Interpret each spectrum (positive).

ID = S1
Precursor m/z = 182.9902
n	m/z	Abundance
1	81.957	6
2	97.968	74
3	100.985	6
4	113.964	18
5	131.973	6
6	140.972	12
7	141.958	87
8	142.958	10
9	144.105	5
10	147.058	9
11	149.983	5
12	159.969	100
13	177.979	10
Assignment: Likely inorganic or metal-containing ion. Elutes at 0.7 min.

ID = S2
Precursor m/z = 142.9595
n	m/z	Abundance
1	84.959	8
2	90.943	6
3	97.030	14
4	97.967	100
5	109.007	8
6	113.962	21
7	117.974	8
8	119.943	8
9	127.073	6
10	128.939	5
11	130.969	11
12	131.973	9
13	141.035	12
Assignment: Likely inorganic or metal-containing ion. Elutes at 0.7 min.

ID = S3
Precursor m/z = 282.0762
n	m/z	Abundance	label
1	83.084	3
2	134.941	3
3	154.064	2
4	155.068	4
5	180.079	4	C13H10N+
6	182.060	27	C12H8NO+
7	183.061	7
8	194.059	7	C13H8NO+
9	210.055	20	C13H8NO2+
10	210.091	25	C14H12NO+
11	211.095	9
12	238.085	81	C15H12NO2+
13	239.091	17
14	273.017	3
15	282.075	100	C16H12NO4+ (precursor)
Assignment: Likely formula C16H11NO4 ([M+H]+, ion C16H12NO4+). Elutes at 1.0 min.

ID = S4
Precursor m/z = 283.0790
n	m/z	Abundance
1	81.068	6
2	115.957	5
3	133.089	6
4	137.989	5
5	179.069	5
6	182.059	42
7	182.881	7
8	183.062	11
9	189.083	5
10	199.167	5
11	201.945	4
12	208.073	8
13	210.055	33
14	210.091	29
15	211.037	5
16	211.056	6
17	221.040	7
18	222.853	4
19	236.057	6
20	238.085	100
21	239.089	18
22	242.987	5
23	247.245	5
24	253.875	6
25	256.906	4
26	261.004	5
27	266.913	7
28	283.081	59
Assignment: Likely formula C16H11NO4 ([M+H]+, ion C16H12NO4+). What was isolated is the M+1 isotope of that ion. Elutes at 1.0 min.

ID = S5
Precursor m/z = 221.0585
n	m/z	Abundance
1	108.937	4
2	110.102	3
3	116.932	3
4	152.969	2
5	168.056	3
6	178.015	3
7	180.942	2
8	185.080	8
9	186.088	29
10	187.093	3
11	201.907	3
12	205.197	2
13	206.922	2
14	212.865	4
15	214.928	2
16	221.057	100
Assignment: Composition C10H10ClN4+; not identified further. This scan alone may not settle the call. Elutes at 1.7 min.

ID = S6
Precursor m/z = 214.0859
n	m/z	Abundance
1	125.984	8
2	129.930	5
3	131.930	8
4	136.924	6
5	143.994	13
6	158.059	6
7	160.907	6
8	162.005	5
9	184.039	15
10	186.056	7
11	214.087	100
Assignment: Tentative composition C13H12NO2+. Elutes at 1.9 min.

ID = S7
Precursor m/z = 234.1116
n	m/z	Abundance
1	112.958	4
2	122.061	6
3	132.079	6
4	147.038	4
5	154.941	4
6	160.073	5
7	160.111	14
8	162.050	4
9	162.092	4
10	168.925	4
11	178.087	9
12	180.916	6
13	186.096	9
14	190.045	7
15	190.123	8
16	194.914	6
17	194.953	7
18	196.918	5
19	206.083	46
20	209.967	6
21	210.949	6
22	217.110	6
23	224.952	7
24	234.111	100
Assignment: Tentative composition C13H16NO3+. This scan alone may not settle the call. Elutes at 1.9 min.

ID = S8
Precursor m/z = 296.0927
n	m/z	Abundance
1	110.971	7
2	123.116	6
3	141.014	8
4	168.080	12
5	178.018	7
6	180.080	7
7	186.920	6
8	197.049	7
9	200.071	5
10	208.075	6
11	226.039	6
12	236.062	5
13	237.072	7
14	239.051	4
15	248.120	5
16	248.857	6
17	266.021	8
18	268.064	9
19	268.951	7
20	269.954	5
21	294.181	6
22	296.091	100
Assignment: Tentative composition C17H14NO4+. This scan alone may not settle the call. Elutes at 2.2 min.

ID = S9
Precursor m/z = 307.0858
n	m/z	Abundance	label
1	95.059	1	C5H7N2+
2	104.888	1
3	108.041	2
4	109.048	1
5	118.934	1
6	120.044	7	C7H6NO+ from *c1ccc(NC=O)cc1
7	121.044	2	C3H9N2OS+
8	122.066	1
9	123.078	8
10	124.086	16	C6H10N3+ from *Nc1nc(C)cc(C)n1
11	125.089	1
12	134.991	1
13	136.038	5	C5H4N4O+•
14	148.051	8
15	149.053	2
16	182.061	1	C12H8NO+
17	184.006	12	C7H6NO3S+ from *S(=O)(=O)c1ccc(NC=O)cc1
18	186.031	4	C11H6O3+•
19	187.042	1	C8H11O3S+
20	192.109	2
21	204.043	12	C6H10N3O3S+
22	205.044	2
23	211.109	1
24	236.270	1
25	241.108	10	C13H13N4O+
26	242.111	2
27	305.178	1
28	307.085	100	C13H15N4O3S+ (precursor)
Assignment: [M+H]+ of C13H14N4O3S, probably Cc1cc(C)nc(NS(=O)(=O)c2ccc(NC=O)cc2)n1. Elutes at 2.4 min.
Structure candidates for C13H14N4O3S [M+H]+, most likely first: Cc1cc(C)nc(NS(=O)(=O)c2ccc(NC=O)cc2)n1: 0.71 | none of these: 0.29

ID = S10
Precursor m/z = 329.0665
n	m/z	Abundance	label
1	125.063	9
2	140.014	5	C4H7NNaOS+
3	154.063	5
4	157.083	5
5	182.035	4
6	182.062	24	C9H12NOS+
7	184.071	9	C7H10N3O3+
8	196.073	6	C11H11NNaO+
9	210.051	23	C9H7N4NaO+•
10	210.093	30
11	211.057	5
12	211.100	5
13	212.112	7
14	222.047	5
15	224.143	4
16	238.087	100
17	239.090	42
18	282.023	4
19	282.077	48
20	283.054	5
21	283.084	7
22	284.133	29
23	286.965	5
24	299.124	9
25	306.013	6
26	310.057	5
27	310.110	74
28	311.111	22
Assignment: Tentative composition C13H14N4NaO3S+. Another ion of the same compound would help confirm this. Elutes at 2.4 min.

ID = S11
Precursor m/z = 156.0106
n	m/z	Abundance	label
1	92.048	72
2	108.043	96	C6H6NO+
3	109.049	3
4	110.058	3
5	156.011	100	C6H6NO2S+ (precursor)
Assignment: [M+H-H2O]+ of C6H7NO3S; best candidate, uncertain: Sulfanilic acid, Nc1ccc(S(=O)(=O)O)cc1. This scan alone may not settle the call. Elutes at 2.5 min.
Structure candidates for C6H7NO3S [M+H-H2O]+, most likely first: Sulfanilic acid, Nc1ccc(S(=O)(=O)O)cc1: 0.59 | none of these: 0.41

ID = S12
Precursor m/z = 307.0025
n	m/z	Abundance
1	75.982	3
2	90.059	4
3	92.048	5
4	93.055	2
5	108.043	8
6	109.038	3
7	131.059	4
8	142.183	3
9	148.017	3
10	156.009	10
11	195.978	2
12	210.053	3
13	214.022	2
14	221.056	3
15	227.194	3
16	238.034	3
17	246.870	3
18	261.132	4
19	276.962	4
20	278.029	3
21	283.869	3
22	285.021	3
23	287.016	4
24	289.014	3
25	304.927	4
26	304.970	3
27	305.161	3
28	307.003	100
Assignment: Composition C10H9ClN4NaO2S+; not identified further. Another ion of the same compound would help confirm this. Elutes at 2.8 min.

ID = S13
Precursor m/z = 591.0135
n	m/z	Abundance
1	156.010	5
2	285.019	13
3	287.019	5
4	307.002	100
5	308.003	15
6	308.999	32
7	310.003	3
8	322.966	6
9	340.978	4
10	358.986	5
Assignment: Composition C20H18Cl2N8NaO4S2+; not identified further. Elutes at 2.8 min.

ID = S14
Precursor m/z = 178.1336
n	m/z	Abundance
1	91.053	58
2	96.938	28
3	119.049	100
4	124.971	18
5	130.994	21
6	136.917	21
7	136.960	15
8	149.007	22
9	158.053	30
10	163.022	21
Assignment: Tentative composition C10H16N3+. Elutes at 2.9 min.

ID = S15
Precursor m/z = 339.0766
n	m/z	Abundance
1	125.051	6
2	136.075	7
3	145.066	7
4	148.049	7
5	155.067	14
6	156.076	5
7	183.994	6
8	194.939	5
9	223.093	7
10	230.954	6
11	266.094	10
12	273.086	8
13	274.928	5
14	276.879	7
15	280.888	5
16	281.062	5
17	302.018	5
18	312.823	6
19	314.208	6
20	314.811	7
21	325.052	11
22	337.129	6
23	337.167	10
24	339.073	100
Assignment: Tentative composition C13H15N4O5S+. This scan alone may not settle the call. Elutes at 3.4 min.

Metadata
Species named by the depositors: Homo sapiens
MS platform: maXis
Study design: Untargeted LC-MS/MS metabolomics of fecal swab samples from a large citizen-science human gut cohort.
Study: AmericanGut3K dataset
